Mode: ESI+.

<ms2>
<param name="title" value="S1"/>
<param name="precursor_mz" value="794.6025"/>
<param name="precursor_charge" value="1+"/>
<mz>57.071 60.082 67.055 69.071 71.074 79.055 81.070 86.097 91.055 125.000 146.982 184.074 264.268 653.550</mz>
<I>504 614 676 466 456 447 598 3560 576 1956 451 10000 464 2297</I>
<annotation>"C4H9+" "C3H10N+" "C5H7+" "C5H9+" "" "C6H7+" "C6H9+" "C5H12N+" "C7H7+" "" "C2H5NaO4P+" "" "C16H35NNa+" ""</annotation>
</ms2>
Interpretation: Ion formula probably C44H86NNaO7P+. Another ion of the same compound would help confirm this. Retention time: 295 s.

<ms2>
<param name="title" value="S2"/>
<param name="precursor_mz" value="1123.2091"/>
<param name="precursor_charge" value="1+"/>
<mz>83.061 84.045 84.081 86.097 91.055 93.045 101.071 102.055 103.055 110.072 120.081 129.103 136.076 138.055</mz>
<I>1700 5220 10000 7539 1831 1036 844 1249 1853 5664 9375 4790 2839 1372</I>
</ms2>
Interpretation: Fragments with one fitting formula: 129.103 C6H13N2O+, 120.081 C8H10N+, 110.072 C5H8N3+, 103.055 C8H7+, 102.055 C4H8NO2+, 101.071 C4H9N2O+, 93.045 C5H5N2+, 91.055 C7H7+, 86.097 C5H12N+, 84.081 C5H10N+, 84.045 C4H6NO+, 83.061 C4H7N2+. Commonly read as 120.081 (phenylalanine immonium), 110.072 (histidine immonium), 91.055 (benzyl or tropylium), though other structures fit. Retention time: 356 s.

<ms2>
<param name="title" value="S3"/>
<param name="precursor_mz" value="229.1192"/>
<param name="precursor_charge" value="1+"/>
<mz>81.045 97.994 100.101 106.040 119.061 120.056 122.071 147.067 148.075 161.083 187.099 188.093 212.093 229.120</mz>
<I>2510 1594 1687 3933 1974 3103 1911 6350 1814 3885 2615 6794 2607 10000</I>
<annotation>"C4H5N2+" "" "" "C5H4N3+" "C7H7N2+" "C6H6N3+" "C6H8N3+" "C7H7N4+" "C7H8N4+•" "C8H9N4+" "C10H11N4+" "C9H10N5+" "" "C11H13N6+ precursor"</annotation>
</ms2>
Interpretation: Ion formula probably C11H13N6+. Retention time: 318 s.

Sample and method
Organism or sample type: Mus musculus
Mass spectrometer: Q Exactive Plus
This injection: material: lung tissue; latitude and longitude as deposited: 35.19 N, 97.44 W; extract: methanol-water then dichloromethane-methanol; method: C8 reverse phase, positive polarity, ddMS2, Q Exactive Plus; health: influenza; treatment: influenza A virus infection
Study: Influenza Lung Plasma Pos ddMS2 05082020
